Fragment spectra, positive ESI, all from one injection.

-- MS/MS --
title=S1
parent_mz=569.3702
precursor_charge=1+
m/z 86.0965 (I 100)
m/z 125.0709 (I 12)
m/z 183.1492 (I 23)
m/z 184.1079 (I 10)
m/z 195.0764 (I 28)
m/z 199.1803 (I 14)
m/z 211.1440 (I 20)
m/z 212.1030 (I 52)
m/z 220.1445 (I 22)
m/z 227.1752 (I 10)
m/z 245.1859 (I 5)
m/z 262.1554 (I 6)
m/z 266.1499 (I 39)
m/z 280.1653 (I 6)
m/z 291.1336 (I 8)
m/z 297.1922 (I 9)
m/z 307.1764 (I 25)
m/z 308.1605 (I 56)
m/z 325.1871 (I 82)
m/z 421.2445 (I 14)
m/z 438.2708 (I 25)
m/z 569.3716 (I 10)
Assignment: Small ions: 125.0709 C6H9N2O+, 86.0965 C5H12N+. Commonly read as 86.0965 (leucine or isoleucine immonium), though other structures fit. Ranked ion formulas (unconfirmed): C32H49N4O5+ (score 0.25, explains 95%). tR 4.9 min.

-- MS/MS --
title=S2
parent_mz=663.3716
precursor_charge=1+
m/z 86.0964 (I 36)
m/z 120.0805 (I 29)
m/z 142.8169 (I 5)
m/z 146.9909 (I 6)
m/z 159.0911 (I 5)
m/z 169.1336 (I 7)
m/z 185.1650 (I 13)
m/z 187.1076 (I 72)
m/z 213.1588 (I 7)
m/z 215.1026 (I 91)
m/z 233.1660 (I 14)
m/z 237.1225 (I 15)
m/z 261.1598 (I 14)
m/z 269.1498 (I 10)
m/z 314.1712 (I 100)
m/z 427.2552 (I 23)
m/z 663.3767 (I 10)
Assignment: Small ions: 169.1336 C9H17N2O+, 159.0911 C10H11N2+, 120.0805 C8H10N+, 86.0964 C5H12N+. Commonly read as 120.0805 (phenylalanine immonium), 86.0964 (leucine or isoleucine immonium), though other structures fit. tR 4.9 min.

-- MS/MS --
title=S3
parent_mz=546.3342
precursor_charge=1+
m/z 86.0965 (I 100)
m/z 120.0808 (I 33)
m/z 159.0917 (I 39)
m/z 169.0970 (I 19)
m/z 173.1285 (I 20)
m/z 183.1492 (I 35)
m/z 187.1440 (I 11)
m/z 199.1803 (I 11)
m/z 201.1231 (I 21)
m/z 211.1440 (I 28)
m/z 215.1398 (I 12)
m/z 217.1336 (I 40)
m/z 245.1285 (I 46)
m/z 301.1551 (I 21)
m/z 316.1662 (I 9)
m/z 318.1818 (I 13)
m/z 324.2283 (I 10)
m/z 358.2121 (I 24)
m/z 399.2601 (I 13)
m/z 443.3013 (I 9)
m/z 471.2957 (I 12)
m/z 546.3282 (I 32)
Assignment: Small ions: 159.0917 C10H11N2+, 120.0808 C8H10N+, 86.0965 C5H12N+. Commonly read as 159.0917 (tryptophan immonium), 120.0808 (phenylalanine immonium), 86.0965 (leucine or isoleucine immonium), though other structures fit. tR 4.9 min.

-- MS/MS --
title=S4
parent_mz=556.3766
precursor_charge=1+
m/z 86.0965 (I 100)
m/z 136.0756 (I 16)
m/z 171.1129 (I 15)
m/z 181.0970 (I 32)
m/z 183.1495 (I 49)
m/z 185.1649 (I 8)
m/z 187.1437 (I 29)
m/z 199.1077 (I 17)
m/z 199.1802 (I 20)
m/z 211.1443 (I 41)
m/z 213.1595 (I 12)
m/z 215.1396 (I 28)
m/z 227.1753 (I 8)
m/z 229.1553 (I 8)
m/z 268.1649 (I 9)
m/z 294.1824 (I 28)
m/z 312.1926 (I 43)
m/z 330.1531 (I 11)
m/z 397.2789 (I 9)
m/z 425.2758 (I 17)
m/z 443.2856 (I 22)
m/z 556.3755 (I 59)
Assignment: Small ions: 171.1129 C8H15N2O2+, 86.0965 C5H12N+. Commonly read as 86.0965 (leucine or isoleucine immonium), though other structures fit. tR 5.0 min.

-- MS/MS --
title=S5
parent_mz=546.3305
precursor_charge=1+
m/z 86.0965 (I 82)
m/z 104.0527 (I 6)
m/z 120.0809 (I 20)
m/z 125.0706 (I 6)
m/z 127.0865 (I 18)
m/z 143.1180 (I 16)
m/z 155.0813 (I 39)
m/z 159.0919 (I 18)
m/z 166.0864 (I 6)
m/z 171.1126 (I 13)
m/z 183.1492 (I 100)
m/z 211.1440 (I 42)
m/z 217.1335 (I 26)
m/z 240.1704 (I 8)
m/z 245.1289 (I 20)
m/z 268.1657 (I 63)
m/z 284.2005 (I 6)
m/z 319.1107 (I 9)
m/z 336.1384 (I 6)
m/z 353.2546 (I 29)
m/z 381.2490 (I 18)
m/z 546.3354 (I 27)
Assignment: Small ions: 159.0919 C10H11N2+, 143.1180 C7H15N2O+, 120.0809 C8H10N+, 86.0965 C5H12N+. Commonly read as 159.0919 (tryptophan immonium), 120.0809 (phenylalanine immonium), 86.0965 (leucine or isoleucine immonium), though other structures fit. tR 5.0 min.

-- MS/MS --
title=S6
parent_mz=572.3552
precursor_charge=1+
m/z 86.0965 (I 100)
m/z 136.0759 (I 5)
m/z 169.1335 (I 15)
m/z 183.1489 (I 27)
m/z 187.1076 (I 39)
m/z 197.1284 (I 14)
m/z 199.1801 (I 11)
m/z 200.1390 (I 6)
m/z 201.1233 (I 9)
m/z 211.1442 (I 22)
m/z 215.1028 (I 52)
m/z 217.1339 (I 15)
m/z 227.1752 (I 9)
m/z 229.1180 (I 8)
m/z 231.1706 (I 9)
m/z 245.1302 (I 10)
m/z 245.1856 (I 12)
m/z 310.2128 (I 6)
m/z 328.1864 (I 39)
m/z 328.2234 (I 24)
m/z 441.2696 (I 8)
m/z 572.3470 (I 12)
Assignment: Small ions: 86.0965 C5H12N+. Commonly read as 86.0965 (leucine or isoleucine immonium), though other structures fit. Ranked ion formulas (unconfirmed): C28H50N3O9+ (score 0.34, explains 96%). tR 5.1 min.

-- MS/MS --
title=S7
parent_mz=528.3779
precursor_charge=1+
m/z 86.0965 (I 100) = C5H12N+
m/z 132.1017 (I 6) = C6H14NO2+
m/z 143.1179 (I 27) = C7H15N2O+
m/z 171.1129 (I 19) = C8H15N2O2+
m/z 183.1500 (I 2)
m/z 185.1290 (I 6) = C9H17N2O2+
m/z 185.1645 (I 4)
m/z 199.1804 (I 49) = C11H23N2O+
m/z 213.1608 (I 3)
m/z 227.1754 (I 28) = C12H23N2O2+
m/z 239.1761 (I 3)
m/z 245.1851 (I 5) = C12H25N2O3+
m/z 284.1969 (I 48) = C14H26N3O3+
m/z 302.2078 (I 4) = C14H28N3O4+
m/z 369.2860 (I 20) = C19H37N4O3+
m/z 397.2817 (I 11) = C20H37N4O4+
m/z 528.3770 (I 3) = precursor
Assignment: [M+H]+ of C26H49N5O6; a weak lead is CC(C)CC(N)C(=O)NC(C(=O)NC(C)C(=O)NC(CC(C)C)C(=O)NC(CC(C)C)C(=O)O)C(C)C or something close to it. tR 5.1 min.

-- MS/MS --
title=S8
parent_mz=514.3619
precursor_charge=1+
m/z 86.0965 (I 100) = C5H12N+
m/z 125.0707 (I 9) = C6H9N2O+
m/z 143.1179 (I 33) = C7H15N2O+
m/z 159.0916 (I 25) = C10H11N2+
m/z 169.1335 (I 19) = C9H17N2O+
m/z 170.0599 (I 9) = C11H8NO+
m/z 171.1129 (I 39) = C8H15N2O2+
m/z 185.1648 (I 24) = C10H21N2O+
m/z 197.1278 (I 12) = C10H17N2O2+
m/z 213.1595 (I 23) = C11H21N2O2+
m/z 225.1601 (I 11) = C12H21N2O2+
m/z 231.1703 (I 11) = C11H23N2O3+
m/z 245.1859 (I 9) = C12H25N2O3+
m/z 256.1434 (I 5) = C15H18N3O+
m/z 270.1811 (I 48) = C13H24N3O3+
m/z 284.1404 (I 17)
m/z 284.1957 (I 21) = C14H26N3O3+
m/z 301.1547 (I 14)
m/z 318.1842 (I 11)
m/z 355.2698 (I 26) = C18H35N4O3+
m/z 383.2640 (I 11) = C19H35N4O4+
m/z 415.2361 (I 11)
Assignment: C25H48N5O6+; most likely C25H47N5O6 as [M+H]+. No structure assigned. tR 5.1 min.

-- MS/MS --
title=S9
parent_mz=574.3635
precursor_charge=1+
m/z 86.0966 (I 32) = C5H12N+
m/z 91.8678 (I 9)
m/z 120.0807 (I 56) = C8H10N+
m/z 169.1336 (I 71) = C9H17N2O+
m/z 171.1493 (I 10) = C9H19N2O+
m/z 183.1492 (I 14) = C10H19N2O+
m/z 185.1651 (I 16) = C10H21N2O+
m/z 197.1283 (I 92) = C10H17N2O2+
m/z 199.1443 (I 9) = C10H19N2O2+
m/z 211.1449 (I 24) = C11H19N2O2+
m/z 213.1599 (I 11) = C11H21N2O2+
m/z 217.1340 (I 83) = C13H17N2O+
m/z 219.1494 (I 9) = C13H19N2O+
m/z 245.1290 (I 100) = C14H17N2O2+
m/z 296.1963 (I 23) = C15H26N3O3+
m/z 310.2111 (I 14) = C16H28N3O3+
m/z 344.1980 (I 59) = C19H26N3O3+
m/z 415.2714 (I 9) = C23H35N4O3+
m/z 429.2869 (I 10) = C24H37N4O3+
m/z 443.2664 (I 15) = C24H35N4O4+
m/z 457.2827 (I 24)
m/z 574.3585 (I 76) = precursor
Assignment: C30H48N5O6+; most likely C30H47N5O6 as [M+H]+. No structure assigned. Class: Polypeptides. This scan alone may not settle the call. tR 5.2 min.

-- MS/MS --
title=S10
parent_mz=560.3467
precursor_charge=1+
m/z 86.0965 (I 100) = C5H12N+
m/z 120.0808 (I 40) = C8H10N+
m/z 141.1025 (I 30) = C7H13N2O+
m/z 159.0922 (I 28) = C10H11N2+
m/z 169.0972 (I 63) = C8H13N2O2+
m/z 183.1493 (I 69) = C10H19N2O+
m/z 185.1282 (I 16) = C9H17N2O2+
m/z 188.0705 (I 10) = C11H10NO2+
m/z 211.1443 (I 82) = C11H19N2O2+
m/z 215.1393 (I 17) = C10H19N2O3+
m/z 243.1341 (I 17) = C11H19N2O4+
m/z 279.1709 (I 20) = C15H23N2O3+
m/z 282.1808 (I 43) = C14H24N3O3+
m/z 301.1546 (I 16) = C17H21N2O3+
m/z 316.1643 (I 25) = C17H22N3O3+
m/z 318.1813 (I 19) = C17H24N3O3+
m/z 324.2279 (I 14) = C17H30N3O3+
m/z 395.2656 (I 13) = C20H35N4O4+
m/z 401.2543 (I 18) = C22H33N4O3+
m/z 429.2497 (I 10) = C23H33N4O4+
m/z 447.2616 (I 29)
m/z 560.3430 (I 58) = precursor
Assignment: C29H46N5O6+; most likely C29H45N5O6 as [M+H]+. No structure assigned. Class: Polypeptides. tR 5.2 min.

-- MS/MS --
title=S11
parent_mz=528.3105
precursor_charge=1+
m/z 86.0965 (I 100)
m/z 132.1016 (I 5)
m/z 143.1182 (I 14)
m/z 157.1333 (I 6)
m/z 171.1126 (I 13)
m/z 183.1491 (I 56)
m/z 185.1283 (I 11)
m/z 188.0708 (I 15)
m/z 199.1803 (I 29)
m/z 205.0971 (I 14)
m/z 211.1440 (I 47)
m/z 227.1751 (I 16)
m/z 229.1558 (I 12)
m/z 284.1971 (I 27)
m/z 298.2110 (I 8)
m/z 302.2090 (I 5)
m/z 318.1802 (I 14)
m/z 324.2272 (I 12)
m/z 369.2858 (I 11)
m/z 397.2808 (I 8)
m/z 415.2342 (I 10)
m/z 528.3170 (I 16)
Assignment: Small ions: 143.1182 C7H15N2O+, 86.0965 C5H12N+. Commonly read as 86.0965 (leucine or isoleucine immonium), though other structures fit. Ranked ion formulas (unconfirmed): C26H46N3O6S+ (score 0.19, explains 93%). tR 5.2 min.

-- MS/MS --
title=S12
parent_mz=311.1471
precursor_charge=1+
m/z 82.9687 (I 4)
m/z 97.0649 (I 6) = C6H9O+
m/z 123.0415 (I 65) = C5H8NaO2+
m/z 123.0803 (I 7) = C8H11O+
m/z 125.0207 (I 7) = C4H6NaO3+
m/z 128.0284 (I 5)
m/z 137.0571 (I 19) = C6H10NaO2+
m/z 165.0521 (I 6) = C7H10NaO3+
m/z 177.0886 (I 5) = C9H14NaO2+
m/z 178.0544 (I 6)
m/z 179.0675 (I 13) = C8H12NaO3+
m/z 181.0840 (I 27) = C8H14NaO3+
m/z 190.0320 (I 13)
m/z 195.0987 (I 8) = C9H16NaO3+
m/z 197.0784 (I 9) = C8H14NaO4+
m/z 223.0942 (I 6) = C10H16NaO4+ (C4H8O2 lost)
m/z 228.9574 (I 6)
m/z 237.1098 (I 60) = C11H18NaO4+ (C3H6O2 lost)
m/z 251.1253 (I 8) = C12H20NaO4+ (C2H4O2 lost)
m/z 253.1041 (I 8) = C11H18NaO5+ (C3H6O lost)
m/z 253.1413 (I 6) = C12H22NaO4+ (C2H2O2 lost)
m/z 311.1461 (I 100) = precursor
Assignment: C14H24NaO6+; most likely C14H24O6 as [M+Na]+. No structure assigned. tR 5.3 min.

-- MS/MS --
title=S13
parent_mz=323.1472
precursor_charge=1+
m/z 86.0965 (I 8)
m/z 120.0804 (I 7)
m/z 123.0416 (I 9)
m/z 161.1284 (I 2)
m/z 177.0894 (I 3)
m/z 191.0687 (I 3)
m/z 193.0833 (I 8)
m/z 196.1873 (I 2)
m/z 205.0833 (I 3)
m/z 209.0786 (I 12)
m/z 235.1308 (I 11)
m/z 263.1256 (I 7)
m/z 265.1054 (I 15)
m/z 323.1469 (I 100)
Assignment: Losses from the precursor: C2H4O2 to 263.1256, C6H10O4 to 177.0894. Small ions: 161.1284 C7H17N2O2+, 120.0804 C8H10N+, 86.0965 C5H12N+. Commonly read as 120.0804 (phenylalanine immonium), 86.0965 (leucine or isoleucine immonium), though other structures fit. tR 5.3 min.

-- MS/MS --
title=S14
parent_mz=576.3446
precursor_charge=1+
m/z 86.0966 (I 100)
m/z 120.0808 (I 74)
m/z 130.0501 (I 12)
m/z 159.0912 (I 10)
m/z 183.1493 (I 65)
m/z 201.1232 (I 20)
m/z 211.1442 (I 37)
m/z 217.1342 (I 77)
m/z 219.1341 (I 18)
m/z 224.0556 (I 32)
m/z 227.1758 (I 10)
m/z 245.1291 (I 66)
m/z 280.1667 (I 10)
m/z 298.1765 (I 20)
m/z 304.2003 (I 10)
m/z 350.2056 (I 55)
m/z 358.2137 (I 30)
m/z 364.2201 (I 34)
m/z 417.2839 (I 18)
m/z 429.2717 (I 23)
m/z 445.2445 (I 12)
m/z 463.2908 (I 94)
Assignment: Small ions: 159.0912 C10H11N2+, 130.0501 C5H8NO3+, 120.0808 C8H10N+, 86.0966 C5H12N+. Commonly read as 120.0808 (phenylalanine immonium), 86.0966 (leucine or isoleucine immonium), though other structures fit. tR 5.3 min.

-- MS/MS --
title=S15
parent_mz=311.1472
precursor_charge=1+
m/z 80.0233 (I 6)
m/z 95.0467 (I 8) = C4H8NaO+
m/z 121.0624 (I 14) = C6H10NaO+
m/z 123.0417 (I 98) = C5H8NaO2+
m/z 123.0800 (I 5) = C8H11O+
m/z 137.0574 (I 47) = C6H10NaO2+
m/z 138.0649 (I 8)
m/z 164.0806 (I 6)
m/z 179.0678 (I 10) = C8H12NaO3+
m/z 181.0833 (I 60) = C8H14NaO3+
m/z 190.0325 (I 9)
m/z 193.0846 (I 6)
m/z 195.0992 (I 5) = C9H16NaO3+
m/z 197.0778 (I 4) = C8H14NaO4+
m/z 221.1150 (I 5) = C11H18NaO3+ (C3H6O3 lost)
m/z 223.0935 (I 5) = C10H16NaO4+ (C4H8O2 lost)
m/z 237.1097 (I 62) = C11H18NaO4+ (C3H6O2 lost)
m/z 249.7773 (I 4)
m/z 253.1043 (I 6) = C11H18NaO5+ (C3H6O lost)
m/z 253.1411 (I 6) = C12H22NaO4+ (C2H2O2 lost)
m/z 311.1465 (I 100) = precursor
Assignment: C14H24NaO6+; most likely C14H24O6 as [M+Na]+. No structure assigned. This scan alone may not settle the call. tR 5.3 min.

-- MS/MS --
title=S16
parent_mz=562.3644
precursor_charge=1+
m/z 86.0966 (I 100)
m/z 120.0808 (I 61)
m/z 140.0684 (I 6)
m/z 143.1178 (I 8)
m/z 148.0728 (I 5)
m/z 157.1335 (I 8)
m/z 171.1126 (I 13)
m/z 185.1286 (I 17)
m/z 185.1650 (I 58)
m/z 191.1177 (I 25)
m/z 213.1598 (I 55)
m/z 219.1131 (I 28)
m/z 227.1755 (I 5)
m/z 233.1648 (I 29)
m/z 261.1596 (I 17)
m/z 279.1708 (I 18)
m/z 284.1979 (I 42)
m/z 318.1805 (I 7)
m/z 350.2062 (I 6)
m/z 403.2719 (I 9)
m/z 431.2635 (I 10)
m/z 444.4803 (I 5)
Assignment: Small ions: 120.0808 C8H10N+, 86.0966 C5H12N+. Commonly read as 120.0808 (phenylalanine immonium), 86.0966 (leucine or isoleucine immonium), though other structures fit. Ranked ion formulas (unconfirmed): C34H48N3O4+ (score 0.19, explains 94%). tR 5.4 min.

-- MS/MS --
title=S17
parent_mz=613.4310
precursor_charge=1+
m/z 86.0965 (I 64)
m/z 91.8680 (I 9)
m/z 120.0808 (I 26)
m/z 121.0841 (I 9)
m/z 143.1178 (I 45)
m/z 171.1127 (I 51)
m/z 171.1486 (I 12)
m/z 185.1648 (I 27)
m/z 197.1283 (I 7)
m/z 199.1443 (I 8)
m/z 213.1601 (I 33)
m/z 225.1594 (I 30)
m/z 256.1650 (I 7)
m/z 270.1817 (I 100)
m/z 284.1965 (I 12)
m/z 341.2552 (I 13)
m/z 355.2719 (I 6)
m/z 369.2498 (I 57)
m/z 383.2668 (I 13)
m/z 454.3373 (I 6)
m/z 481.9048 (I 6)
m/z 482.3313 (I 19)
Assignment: Small ions: 120.0808 C8H10N+, 86.0965 C5H12N+. Commonly read as 120.0808 (phenylalanine immonium), 86.0965 (leucine or isoleucine immonium), though other structures fit. tR 5.4 min.

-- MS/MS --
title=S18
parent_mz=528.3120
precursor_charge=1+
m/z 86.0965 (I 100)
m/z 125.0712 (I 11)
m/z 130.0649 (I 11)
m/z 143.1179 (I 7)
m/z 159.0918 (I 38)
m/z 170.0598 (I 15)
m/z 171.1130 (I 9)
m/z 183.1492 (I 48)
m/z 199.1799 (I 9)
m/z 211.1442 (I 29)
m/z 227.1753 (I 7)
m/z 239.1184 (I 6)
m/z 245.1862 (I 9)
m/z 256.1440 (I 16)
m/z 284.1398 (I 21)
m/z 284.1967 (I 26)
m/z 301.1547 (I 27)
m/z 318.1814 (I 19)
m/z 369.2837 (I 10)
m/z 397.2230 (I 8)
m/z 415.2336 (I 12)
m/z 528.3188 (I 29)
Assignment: Small ions: 171.1130 C8H15N2O2+, 159.0918 C10H11N2+, 143.1179 C7H15N2O+, 130.0649 C9H8N+, 125.0712 C6H9N2O+, 86.0965 C5H12N+. Commonly read as 159.0918 (tryptophan immonium), 86.0965 (leucine or isoleucine immonium), though other structures fit. tR 5.4 min.

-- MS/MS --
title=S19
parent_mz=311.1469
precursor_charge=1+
m/z 80.0235 (I 5)
m/z 91.8697 (I 4)
m/z 95.0471 (I 5) = C4H8NaO+
m/z 121.0624 (I 10) = C6H10NaO+
m/z 123.0417 (I 66) = C5H8NaO2+
m/z 123.0800 (I 6) = C8H11O+
m/z 137.0570 (I 21) = C6H10NaO2+
m/z 163.0729 (I 4) = C8H12NaO2+
m/z 165.0525 (I 5) = C7H10NaO3+
m/z 177.0896 (I 4) = C9H14NaO2+
m/z 179.0679 (I 12) = C8H12NaO3+
m/z 181.0837 (I 45) = C8H14NaO3+
m/z 193.0835 (I 10) = C9H14NaO3+
m/z 195.0987 (I 5) = C9H16NaO3+
m/z 197.0780 (I 4) = C8H14NaO4+
m/z 223.0940 (I 5) = C10H16NaO4+ (C4H8O2 lost)
m/z 237.1096 (I 46) = C11H18NaO4+ (C3H6O2 lost)
m/z 251.1250 (I 21) = C12H20NaO4+ (C2H4O2 lost)
m/z 253.1052 (I 4) = C11H18NaO5+ (C3H6O lost)
m/z 253.1418 (I 7) = C12H22NaO4+ (C2H2O2 lost)
m/z 304.9207 (I 4)
m/z 311.1462 (I 100) = precursor
Assignment: C14H24NaO6+; most likely C14H24O6 as [M+Na]+. No structure assigned. tR 5.4 min.

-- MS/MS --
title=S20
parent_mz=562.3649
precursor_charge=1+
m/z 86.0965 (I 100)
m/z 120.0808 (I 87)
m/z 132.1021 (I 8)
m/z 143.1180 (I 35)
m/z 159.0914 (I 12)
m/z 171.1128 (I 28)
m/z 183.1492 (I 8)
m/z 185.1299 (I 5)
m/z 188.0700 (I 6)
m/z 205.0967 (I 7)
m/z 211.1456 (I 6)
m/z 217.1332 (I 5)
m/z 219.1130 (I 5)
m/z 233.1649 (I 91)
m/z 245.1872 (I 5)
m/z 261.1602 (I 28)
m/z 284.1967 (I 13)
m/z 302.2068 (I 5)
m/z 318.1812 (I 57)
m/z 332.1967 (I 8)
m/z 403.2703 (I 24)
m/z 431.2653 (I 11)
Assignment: Small ions: 159.0914 C10H11N2+, 143.1180 C7H15N2O+, 132.1021 C6H14NO2+, 120.0808 C8H10N+, 86.0965 C5H12N+. Commonly read as 120.0808 (phenylalanine immonium), 86.0965 (leucine or isoleucine immonium), though other structures fit. Ranked ion formulas (unconfirmed): C34H48N3O4+ (score 0.11, explains 94%). tR 5.5 min.

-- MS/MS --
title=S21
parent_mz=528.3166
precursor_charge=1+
m/z 86.0965 (I 100) = C5H12N+
m/z 91.8674 (I 11)
m/z 125.0707 (I 10) = C6H9N2O+
m/z 130.0652 (I 18) = C9H8N+
m/z 132.0804 (I 11) = C9H10N+
m/z 143.1183 (I 10) = C7H15N2O+
m/z 159.0917 (I 53) = C10H11N2+
m/z 170.0597 (I 32) = C11H8NO+
m/z 183.1491 (I 51) = C10H19N2O+
m/z 211.1443 (I 27) = C11H19N2O2+
m/z 239.1177 (I 12) = C15H15N2O+
m/z 245.1861 (I 24) = C12H25N2O3+
m/z 256.1440 (I 27) = C15H18N3O+
m/z 284.1386 (I 33) = C16H18N3O2+
m/z 284.1961 (I 40) = C14H26N3O3+
m/z 301.1548 (I 20) = C17H21N2O3+
m/z 318.1796 (I 14)
m/z 342.2379 (I 16) = C17H32N3O4+
m/z 352.2014 (I 10) = C21H26N3O2+
m/z 397.2228 (I 23) = C22H29N4O3+
m/z 415.2349 (I 25) = C22H31N4O4+
m/z 528.3187 (I 48) = precursor
Assignment: C28H42N5O5+; most likely C28H41N5O5 as [M+H]+. No structure assigned. This scan alone may not settle the call. tR 5.5 min.

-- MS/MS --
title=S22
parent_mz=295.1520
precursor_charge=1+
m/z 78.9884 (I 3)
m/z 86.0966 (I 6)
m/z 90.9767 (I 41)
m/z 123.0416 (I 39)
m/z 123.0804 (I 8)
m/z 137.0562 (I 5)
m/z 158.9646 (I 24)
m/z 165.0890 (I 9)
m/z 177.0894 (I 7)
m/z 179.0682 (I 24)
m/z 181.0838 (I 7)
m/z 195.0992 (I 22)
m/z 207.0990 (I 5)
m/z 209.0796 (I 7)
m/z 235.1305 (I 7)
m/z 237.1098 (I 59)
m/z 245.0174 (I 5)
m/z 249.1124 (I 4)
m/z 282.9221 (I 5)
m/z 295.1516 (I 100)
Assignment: Losses from the precursor: C2H4O2 to 235.1305. Small ions: 86.0966 C5H12N+. tR 5.6 min.

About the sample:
Organism: Escherichia coli
Acquired on: Q Exactive
Preparation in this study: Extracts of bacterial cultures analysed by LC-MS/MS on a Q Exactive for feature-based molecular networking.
Run details: strain: Nissle
Title: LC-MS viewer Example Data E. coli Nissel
Tags: LC-MS viewer, Feature-based Molecular Networking, Metabolomics, Test Data, KO Mutant, E. coli Nissel
